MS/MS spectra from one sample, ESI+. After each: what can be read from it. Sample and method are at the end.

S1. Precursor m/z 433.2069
**Small (≤ 8 %)** 389.1800 [C18H29O9+ loss of C2H4O] / 83.0496 [C5H7O+] / 127.0754 [C7H11O2+] / 129.0546 / 174.0841 / 113.0598
**Medium (8–33 %)** 433.2063 [C20H33O10+ (precursor)] / 173.0807 [C8H13O4+] / 111.0443 [C6H7O2+] / 217.1067 [C10H17O5+] / 156.0734
**Large (> 33 %)** 155.0701
Tentatively 1,4,7,14,17,20-hexaoxacyclohexacosane-8,13,21,26-tetrone, O=C1CCCCC(=O)OCCOCCOC(=O)CCCCC(=O)OCCOCCO1 (C20H32O10, [M+H]+). Class: Carboxylic acids and derivatives. It comes off at 6.9 min.
Structure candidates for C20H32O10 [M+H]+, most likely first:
1,4,7,14,17,20-hexaoxacyclohexacosane-8,13,21,26-tetrone, O=C1CCCCC(=O)OCCOCCOC(=O)CCCCC(=O)OCCOCCO1 (0.67)
not listed (0.33)

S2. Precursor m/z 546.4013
**Small (≤ 8 %)** 149.0960 [C10H13O+] / 335.2578 / 530.3768 / 292.2349 / 134.0892 / 248.2088 / 135.0804 [C9H11O+] / 93.0702 [C7H9+]
**Medium (8–33 %)** 291.2313 [C19H31O2+] / 165.0909 [C10H13O2+] / 247.2053 [C17H27O+] / 85.1017 [C6H13+] / 177.1121 / 403.2319 [C20H35O8+] / 529.3727 [C29H53O8+ loss of NH3] / 147.0803 [C10H11O+] / 103.0756 [C5H11O2+] / 87.0445 [C4H7O2+] / 209.1170 [C12H17O3+]
**Large (> 33 %)** 89.0602 / 133.0859 / 121.0649 [C8H9O+]
[M+NH4]+ of C29H52O8; a weak lead is CCCCCCCCCc1ccc(OCCOCCOCCOCCOCCOCCOCCO)cc1 or something close to it. Class: Benzene and substituted derivatives. It comes off at 6.8 min.
Structure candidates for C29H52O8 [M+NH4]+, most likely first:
CCCCCCCCCc1ccc(OCCOCCOCCOCCOCCOCCOCCO)cc1 (0.22)
CCCCCCC(C)(C)c1ccc(OCCOCCOCCOCCOCCOCCOCCO)cc1 (0.18)
not listed (0.60)

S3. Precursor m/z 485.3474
**Small (≤ 8 %)** 292.2347 / 122.0682 / 248.2086 / 166.0942 / 90.0633 / 134.0892 / 315.1794 / 91.0546 / 103.0757
**Medium (8–33 %)** 291.2312 [C19H31O2+] / 85.1017 [C6H13+] / 247.2052 [C17H27O+] / 359.2059 [C18H31O7+] / 177.1121 / 209.1169 [C12H17O3+] / 147.0803 [C10H11O+] / 93.0703 [C7H9+] / 87.0445 [C4H7O2+]
**Large (> 33 %)** 89.0601 / 133.0858 / 121.0649 [C8H9O+] / 165.0909 [C10H13O2+]
[M+H]+ of C27H48O7; a weak lead is CCCCCCCCCc1ccc(OCCOCCOCCOCCOCCOCCO)cc1 or something close to it. Class: Benzene and substituted derivatives. It comes off at 6.7 min.
Structure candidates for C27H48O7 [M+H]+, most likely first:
CCCCCCCCCc1ccc(OCCOCCOCCOCCOCCOCCO)cc1 (0.12)
CCCCCCC(C)(C)c1ccc(OCCOCCOCCOCCOCCOCCO)cc1 (0.12)
not listed (0.76)

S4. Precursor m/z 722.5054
**Small (≤ 8 %)** 135.0804 [C9H11O+] / 292.2348 / 193.0965 / 163.1115 [C11H15O+] / 134.0893 / 175.0971 [C8H15O4+] / 335.2576 [C21H35O3+] / 90.0634 / 147.1008 [C7H15O3+]
**Medium (8–33 %)** 291.2313 [C19H31O2+] / 87.0445 [C4H7O2+] / 177.1120 [C8H17O4+] / 247.2054 [C17H27O+] / 121.0649 [C8H9O+] / 85.1017 [C6H13+] / 103.0757 [C5H11O2+] / 147.0803 [C10H11O+] / 165.0909 [C10H13O2+] / 149.0960 [C10H13O+] / 131.0703 [C6H11O3+]
**Large (> 33 %)** 89.0602 [C4H9O2+] / 133.0859
[M+NH4]+ of C37H68O12; a weak lead is CCCCCCCCCc1ccc(OCCOCCOCCOCCOCCOCCOCCOCCOCCOCCOCCO)cc1 or something close to it. Class: Phenol ethers. It comes off at 6.7 min.
Structure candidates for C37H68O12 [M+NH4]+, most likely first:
CCCCCCCCCc1ccc(OCCOCCOCCOCCOCCOCCOCCOCCOCCOCCOCCO)cc1 (0.34)
CCCCCCC(C)(C)c1ccc(OCCOCCOCCOCCOCCOCCOCCOCCOCCOCCOCCO)cc1 (0.09)
CCC(C)CCC(CC)c1ccc(OCCOCCOCCOCCOCCOCCOCCOCCOCCOCCOCCO)cc1 (0.04)
not listed (0.53)

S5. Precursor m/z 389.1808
**Small (≤ 8 %)** 131.0856 [C10H11+] / 149.0232 [C8H5O3+] / 217.1067 [C10H17O5+] / 159.1167 [C12H15+] / 111.0443 [C6H7O2+] / 256.2138 / 156.0735 / 109.1014 / 133.1012 / 83.0497 / 186.1357
**Medium (8–33 %)** 155.0701 / 174.1357 / 255.2103 / 185.1323 [C14H17+] / 389.1800 [C18H29O9+ (precursor)] / 173.0811 [C8H13O4+]
**Large (> 33 %)** 173.1324 [C13H17+]
Tentatively 1,4,7,14,17-pentaoxacyclotricosane-8,13,18,23-tetrone, O=C1CCCCC(=O)OCCOC(=O)CCCCC(=O)OCCOCCO1 (C18H28O9, [M+H]+). A better scan would help confirm this. It comes off at 6.8 min.
Structure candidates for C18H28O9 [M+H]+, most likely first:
1,4,7,14,17-pentaoxacyclotricosane-8,13,18,23-tetrone, O=C1CCCCC(=O)OCCOC(=O)CCCCC(=O)OCCOCCO1 (0.50)
not listed (0.50)

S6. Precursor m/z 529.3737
**Small (≤ 8 %)** 292.2346 / 93.0703 [C7H9+] / 149.0960 [C10H13O+] / 248.2084 / 403.2320 [C20H35O8+] / 103.0757 [C5H11O2+] / 134.0892 / 90.0635 / 122.0682 / 135.0805 / 163.1116
**Medium (8–33 %)** 291.2314 [C19H31O2+] / 247.2053 [C17H27O+] / 165.0909 [C10H13O2+] / 85.1017 [C6H13+] / 177.1122 / 147.0803 [C10H11O+] / 87.0445 [C4H7O2+] / 209.1170 [C12H17O3+]
**Large (> 33 %)** 89.0602 / 133.0859 / 121.0649 [C8H9O+]
Ion C29H53O8+, likely [M+H]+ of C29H52O8; structure open. It comes off at 6.7 min.
Structure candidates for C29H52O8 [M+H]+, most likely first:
CCCCCCCCCc1ccc(OCCOCCOCCOCCOCCOCCOCCO)cc1 (0.22)
CCCCCCC(C)(C)c1ccc(OCCOCCOCCOCCOCCOCCOCCO)cc1 (0.15)
not listed (0.63)

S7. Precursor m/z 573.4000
**Small (≤ 8 %)** 285.0093 / 135.0805 [C9H11O+] / 147.0470 / 95.0163 / 209.1173 [C12H17O3+] / 292.2347 / 134.0894 / 93.0705 [C7H9+]
**Medium (8–33 %)** 291.2314 [C19H31O2+] / 165.0908 [C10H13O2+] / 85.1017 [C6H13+] / 247.2052 [C17H27O+] / 87.0445 [C4H7O2+] / 177.1120 / 147.0804 [C10H11O+] / 149.0960 [C10H13O+] / 359.0282 / 147.1013 [C7H15O3+]
**Large (> 33 %)** 89.0602 / 133.0859 / 103.0757 [C5H11O2+] / 121.0649 [C8H9O+]
[M+H]+ of C31H56O9; a weak lead is CCCCCCCCCc1ccc(OCCOCCOCCOCCOCCOCCOCCOCCO)cc1 or something close to it. Class: Phenol ethers. It comes off at 6.8 min.
Structure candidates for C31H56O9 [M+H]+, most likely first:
CCCCCCCCCc1ccc(OCCOCCOCCOCCOCCOCCOCCOCCO)cc1 (0.25)
CCCCCCC(C)(C)c1ccc(OCCOCCOCCOCCOCCOCCOCCOCCO)cc1 (0.06)
CCC(C)CCC(CC)c1ccc(OCCOCCOCCOCCOCCOCCOCCOCCO)cc1 (0.03)
not listed (0.66)

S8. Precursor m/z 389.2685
**Small (≤ 8 %)** 131.0855 [C10H11+] / 159.1167 [C12H15+] / 256.2137 / 133.1011 / 109.1014 / 149.0232 / 173.0822
**Medium (8–33 %)** 174.1356 / 255.2103 [C19H27+] / 185.1322 [C14H17+] / 155.0701
**Large (> 33 %)** 173.1323 [C13H17+]
Tentatively CC(C)c1ccc2c(c1)CCC1C(C)(C(=O)OCCOCCO)CCCC21C (C24H36O4, [M+H]+). It comes off at 6.8 min.
Structure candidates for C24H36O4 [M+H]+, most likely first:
CC(C)c1ccc2c(c1)CCC1C(C)(C(=O)OCCOCCO)CCCC21C (0.52)
CC(C)c1ccc2c(c1)CCC1CC(C)(C(=O)OCCOCCO)CCC21C (0.04)
not listed (0.44)

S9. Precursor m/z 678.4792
**Small (≤ 8 %)** 193.0969 / 135.0805 [C9H11O+] / 131.0703 [C6H11O3+] / 292.2350 / 147.1011 [C7H15O3+] / 285.0087 / 661.4498 [C35H65O11+ loss of NH3] / 163.1117 [C11H15O+] / 90.0635 / 134.0893
**Medium (8–33 %)** 291.2314 [C19H31O2+] / 103.0757 [C5H11O2+] / 121.0649 [C8H9O+] / 87.0445 [C4H7O2+] / 177.1121 [C8H17O4+] / 247.2054 [C17H27O+] / 85.1017 [C6H13+] / 147.0804 [C10H11O+] / 165.0910 [C10H13O2+] / 149.0960 [C10H13O+]
**Large (> 33 %)** 89.0602 [C4H9O2+] / 133.0859
[M+NH4]+ of C35H64O11; a weak lead is CCCCCCCCCc1ccc(OCCOCCOCCOCCOCCOCCOCCOCCOCCOCCO)cc1 or something close to it. It comes off at 6.8 min.
Structure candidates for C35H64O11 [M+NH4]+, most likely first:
CCCCCCCCCc1ccc(OCCOCCOCCOCCOCCOCCOCCOCCOCCOCCO)cc1 (0.18)
CCCCCCC(C)(C)c1ccc(OCCOCCOCCOCCOCCOCCOCCOCCOCCOCCO)cc1 (0.14)
CC(C)CC(C)CC(C)c1ccc(OCCOCCOCCOCCOCCOCCOCCOCCOCCOCCO)cc1 (0.06)
not listed (0.62)

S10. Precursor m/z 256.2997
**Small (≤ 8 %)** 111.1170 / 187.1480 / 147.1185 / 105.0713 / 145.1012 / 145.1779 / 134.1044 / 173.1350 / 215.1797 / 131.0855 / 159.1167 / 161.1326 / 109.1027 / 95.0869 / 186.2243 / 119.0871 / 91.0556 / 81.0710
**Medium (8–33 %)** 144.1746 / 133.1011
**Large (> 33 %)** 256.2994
The ion is C17H38N+. It comes off at 7.3 min.

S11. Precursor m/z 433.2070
**Small (≤ 8 %)** 389.1801 [C18H29O9+ loss of C2H4O] / 83.0497 [C5H7O+] / 127.0754 [C7H11O2+] / 129.0546 / 174.0841 / 113.0599 / 101.0600 / 261.1328 / 390.1832
**Medium (8–33 %)** 433.2065 [C20H33O10+ (precursor)] / 173.0807 [C8H13O4+] / 111.0443 [C6H7O2+] / 217.1069 [C10H17O5+] / 156.0734
**Large (> 33 %)** 155.0701
Tentatively 1,4,7,14,17,20-hexaoxacyclohexacosane-8,13,21,26-tetrone, O=C1CCCCC(=O)OCCOCCOC(=O)CCCCC(=O)OCCOCCO1 (C20H32O10, [M+H]+). Class: Carboxylic acids and derivatives. It comes off at 7.2 min.
Structure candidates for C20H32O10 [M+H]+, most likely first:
1,4,7,14,17,20-hexaoxacyclohexacosane-8,13,21,26-tetrone, O=C1CCCCC(=O)OCCOCCOC(=O)CCCCC(=O)OCCOCCO1 (0.67)
not listed (0.33)

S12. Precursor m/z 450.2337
**Small (≤ 8 %)** 103.0757 [C5H11O2+] / 89.0602 [C4H9O2+] / 83.0497 [C5H7O+] / 121.0650 [C8H9O+] / 97.0527 / 349.2480 / 127.0755 / 129.0547 / 331.2374 / 193.0969 / 133.0859 / 435.2115 / 261.1324 / 149.0712
**Medium (8–33 %)** 173.0808 [C8H13O4+] / 434.2100 / 217.1068 [C10H17O5+] / 111.0443 [C6H7O2+] / 156.0734 / 389.1802 [C18H29O9+ loss of C2H7NO]
**Large (> 33 %)** 155.0702 / 433.2065 [C20H33O10+ loss of NH3]
Likely 1,4,7,14,17,20-hexaoxacyclohexacosane-8,13,21,26-tetrone, O=C1CCCCC(=O)OCCOCCOC(=O)CCCCC(=O)OCCOCCO1 (C20H32O10, [M+NH4]+). Class: Carboxylic acids and derivatives. It comes off at 6.7 min.
Structure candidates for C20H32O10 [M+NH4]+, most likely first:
1,4,7,14,17,20-hexaoxacyclohexacosane-8,13,21,26-tetrone, O=C1CCCCC(=O)OCCOCCOC(=O)CCCCC(=O)OCCOCCO1 (0.73)
not listed (0.27)

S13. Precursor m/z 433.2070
**Small (≤ 8 %)** 389.1800 [C18H29O9+ loss of C2H4O] / 83.0497 [C5H7O+] / 127.0754 [C7H11O2+] / 129.0546 / 174.0840 / 101.0600 / 218.1101 / 113.0598
**Medium (8–33 %)** 433.2064 [C20H33O10+ (precursor)] / 173.0807 [C8H13O4+] / 111.0443 [C6H7O2+] / 217.1068 [C10H17O5+] / 156.0734
**Large (> 33 %)** 155.0701
Tentatively 1,4,7,14,17,20-hexaoxacyclohexacosane-8,13,21,26-tetrone, O=C1CCCCC(=O)OCCOCCOC(=O)CCCCC(=O)OCCOCCO1 (C20H32O10, [M+H]+). Class: Carboxylic acids and derivatives. It comes off at 7.1 min.
Structure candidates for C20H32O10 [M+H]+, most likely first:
1,4,7,14,17,20-hexaoxacyclohexacosane-8,13,21,26-tetrone, O=C1CCCCC(=O)OCCOCCOC(=O)CCCCC(=O)OCCOCCO1 (0.67)
not listed (0.33)

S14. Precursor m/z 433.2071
**Small (≤ 8 %)** 83.0496 [C5H7O+] / 127.0754 [C7H11O2+] / 129.0546 / 174.0840 / 218.1101 / 390.1833 / 113.0599 / 101.0600
**Medium (8–33 %)** 433.2063 [C20H33O10+ (precursor)] / 173.0807 [C8H13O4+] / 111.0443 [C6H7O2+] / 217.1068 [C10H17O5+] / 156.0734 / 389.1800 [C18H29O9+ loss of C2H4O]
**Large (> 33 %)** 155.0701
Tentatively 1,4,7,14,17,20-hexaoxacyclohexacosane-8,13,21,26-tetrone, O=C1CCCCC(=O)OCCOCCOC(=O)CCCCC(=O)OCCOCCO1 (C20H32O10, [M+H]+). Class: Carboxylic acids and derivatives. It comes off at 7.0 min.
Structure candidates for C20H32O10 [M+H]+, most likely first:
1,4,7,14,17,20-hexaoxacyclohexacosane-8,13,21,26-tetrone, O=C1CCCCC(=O)OCCOCCOC(=O)CCCCC(=O)OCCOCCO1 (0.67)
not listed (0.33)

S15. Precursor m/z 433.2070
**Small (≤ 8 %)** 389.1799 [C18H29O9+ loss of C2H4O] / 83.0496 [C5H7O+] / 127.0753 [C7H11O2+] / 129.0546 / 261.1328 / 174.0840 / 199.0962 / 345.1537 / 218.1101 / 101.0600 / 390.1835
**Medium (8–33 %)** 433.2062 [C20H33O10+ (precursor)] / 173.0807 [C8H13O4+] / 217.1067 [C10H17O5+] / 111.0442 [C6H7O2+] / 156.0734
**Large (> 33 %)** 155.0701
Tentatively 1,4,7,14,17,20-hexaoxacyclohexacosane-8,13,21,26-tetrone, O=C1CCCCC(=O)OCCOCCOC(=O)CCCCC(=O)OCCOCCO1 (C20H32O10, [M+H]+). Class: Carboxylic acids and derivatives. It comes off at 6.8 min.
Structure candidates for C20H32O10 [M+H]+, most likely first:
1,4,7,14,17,20-hexaoxacyclohexacosane-8,13,21,26-tetrone, O=C1CCCCC(=O)OCCOCCOC(=O)CCCCC(=O)OCCOCCO1 (0.67)
not listed (0.33)

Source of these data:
Species: Homo sapiens
MS platform: Q Exactive
Study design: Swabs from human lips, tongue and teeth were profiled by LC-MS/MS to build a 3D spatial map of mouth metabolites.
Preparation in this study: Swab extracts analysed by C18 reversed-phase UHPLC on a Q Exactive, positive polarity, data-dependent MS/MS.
Method: C18 RP-UHPLC, Q Exactive, positive mode
Material: mouth swab
Dataset: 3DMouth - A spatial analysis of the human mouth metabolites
